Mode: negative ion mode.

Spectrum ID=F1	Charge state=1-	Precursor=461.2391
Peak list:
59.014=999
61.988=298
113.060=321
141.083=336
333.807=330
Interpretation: The ion is C22H37O10-. This scan alone may not settle the call. The spectrum may be mixed. Eluted at 26.9 min. CE 30.
Assigned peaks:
59.014 = C2H3O2-
113.060 = C6H9O2-

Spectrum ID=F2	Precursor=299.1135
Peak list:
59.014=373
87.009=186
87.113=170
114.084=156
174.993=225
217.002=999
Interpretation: Ion formula probably C14H19O7-. This ion alone may not settle the call. Much of the strong signal is not assigned to this ion. The spectrum may be mixed. Eluted at 26.9 min. CE 30.

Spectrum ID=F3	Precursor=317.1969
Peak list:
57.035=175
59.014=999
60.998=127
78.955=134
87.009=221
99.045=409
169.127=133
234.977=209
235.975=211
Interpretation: Ion formula probably C16H29O6-. The spectrum may be mixed. Eluted at 26.9 min. CE 30.
Assigned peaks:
57.035 = C3H5O-
59.014 = C2H3O2-
87.009 = C3H3O3-
99.045 = C5H7O2-

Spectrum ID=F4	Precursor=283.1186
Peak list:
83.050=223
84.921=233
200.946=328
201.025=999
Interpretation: Ion formula probably C14H19O6-. This ion alone may not settle the call. The spectrum may be mixed. Eluted at 26.9 min. CE 30.

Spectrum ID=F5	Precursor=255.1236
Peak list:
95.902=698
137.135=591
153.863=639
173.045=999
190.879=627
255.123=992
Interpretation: Ion formula probably C13H19O5-. This scan alone may not settle the call. The spectrum may be mixed. Eluted at 26.9 min. CE 30.

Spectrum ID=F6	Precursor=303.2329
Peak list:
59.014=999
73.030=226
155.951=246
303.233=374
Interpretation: The ion is C20H31O2-. This scan alone may not settle the call. The spectrum may be mixed. Eluted at 26.9 min. CE 30.
Assigned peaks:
59.014 = C2H3O2-
73.030 = C3H5O2-
303.233 = C20H31O2- (precursor)

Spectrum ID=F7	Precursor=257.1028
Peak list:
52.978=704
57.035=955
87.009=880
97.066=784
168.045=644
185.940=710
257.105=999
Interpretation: Ion formula probably C12H17O6-. The spectrum may be mixed. Eluted at 26.9 min. CE 30.
Assigned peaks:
57.035 = C3H5O-
87.009 = C3H3O3-
97.066 = C6H9O-
257.105 = C12H17O6- (precursor)

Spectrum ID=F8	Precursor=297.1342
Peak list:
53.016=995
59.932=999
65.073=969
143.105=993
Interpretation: Ion formula probably C15H21O6-. This scan alone may not settle the call. Much of the strong signal is not assigned to this ion. The spectrum may be mixed. Eluted at 26.9 min. CE 30.

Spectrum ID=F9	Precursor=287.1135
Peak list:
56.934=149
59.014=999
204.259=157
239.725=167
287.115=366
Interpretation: Ion formula probably C13H19O7-. Eluted at 26.9 min. CE 30.
Assigned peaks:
59.014 = C2H3O2-
287.115 = C13H19O7- (precursor)

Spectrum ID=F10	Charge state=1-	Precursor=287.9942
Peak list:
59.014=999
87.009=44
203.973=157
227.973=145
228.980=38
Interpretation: Mass differences fit C2H4O2 to 227.973. Formula candidates: C8H8N3O5P2- 0.50; C10H8Cl2N3O3- 0.33; C6H11NO8PS- 0.09. If right, neutral C8H9N3O5P2, [M-H]-. Assuming C8H8N3O5P2-: fragments: 227.973 C6H4N3O3P2-, 203.973 C4H4N3O3P2-, 59.014 C2H3O2-. Eluted at 26.9 min. CE 30.

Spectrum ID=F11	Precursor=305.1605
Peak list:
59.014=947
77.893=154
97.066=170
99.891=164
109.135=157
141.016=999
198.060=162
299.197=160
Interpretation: Ion formula probably C14H25O7-. This ion alone may not settle the call. Much of the strong signal is not assigned to this ion. The spectrum may be mixed. Eluted at 26.9 min. CE 30.

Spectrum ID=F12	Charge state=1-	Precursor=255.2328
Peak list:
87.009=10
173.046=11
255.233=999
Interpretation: The ion is C16H31O2-. This scan alone may not settle the call. Eluted at 26.9 min. CE 30.

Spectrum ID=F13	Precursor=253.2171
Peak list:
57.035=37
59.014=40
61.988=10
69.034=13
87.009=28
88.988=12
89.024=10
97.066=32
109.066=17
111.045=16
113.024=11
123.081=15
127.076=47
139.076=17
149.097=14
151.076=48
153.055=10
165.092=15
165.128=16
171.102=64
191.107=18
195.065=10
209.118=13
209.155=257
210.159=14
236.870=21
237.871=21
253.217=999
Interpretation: C16H29O2-; most likely C16H30O2 as [M-H]-. No structure assigned. The spectrum may be mixed. Eluted at 26.9 min. CE 30.
Assigned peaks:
57.035 = C3H5O-
59.014 = C2H3O2-
69.034 = C4H5O-
97.066 = C6H9O-
109.066 = C7H9O-
111.045 = C6H7O2-
123.081 = C8H11O-
127.076 = C7H11O2-
139.076 = C8H11O2-
165.128 = C11H17O- (loss of C5H12O)
209.155 = C13H21O2- (loss of C3H8)
253.217 = C16H29O2- (precursor)

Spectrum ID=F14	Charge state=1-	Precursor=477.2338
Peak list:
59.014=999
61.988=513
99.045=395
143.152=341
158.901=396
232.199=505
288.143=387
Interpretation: Ion formula probably C22H37O11-. This scan alone may not settle the call. The spectrum may be mixed. Eluted at 26.9 min. CE 30.

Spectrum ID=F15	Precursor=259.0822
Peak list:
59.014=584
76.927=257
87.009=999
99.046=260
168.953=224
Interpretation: Ion formula probably C11H15O7-. The spectrum may be mixed. Eluted at 26.9 min. CE 30.
Assigned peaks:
59.014 = C2H3O2-
87.009 = C3H3O3-
99.046 = C5H7O2-
Chance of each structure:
CC(=O)C1(O)OC(C)C(O)(C(C)=O)C1(O)C(C)=O as [M-H]- 0.18
CC(=O)OC1C(C)OC(O)(C(C)=O)C1(O)C(C)=O as [M-H]- 0.10
5,5-diacetyl-2,3,4-trihydroxy-6-oxoheptanal, CC(=O)C(C(C)=O)(C(C)=O)C(O)C(O)C(O)C=O as [M-H]- 0.08
prop-2-enyl 2-(2-oxo-2-prop-2-enoxyethoxy)acetate, C=CCOC(=O)COCC(=O)OCC=C as [M+HCOO]- 0.04
other 0.60

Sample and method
Acquired on: Thermo Orbitrap ID-X Tribrid
This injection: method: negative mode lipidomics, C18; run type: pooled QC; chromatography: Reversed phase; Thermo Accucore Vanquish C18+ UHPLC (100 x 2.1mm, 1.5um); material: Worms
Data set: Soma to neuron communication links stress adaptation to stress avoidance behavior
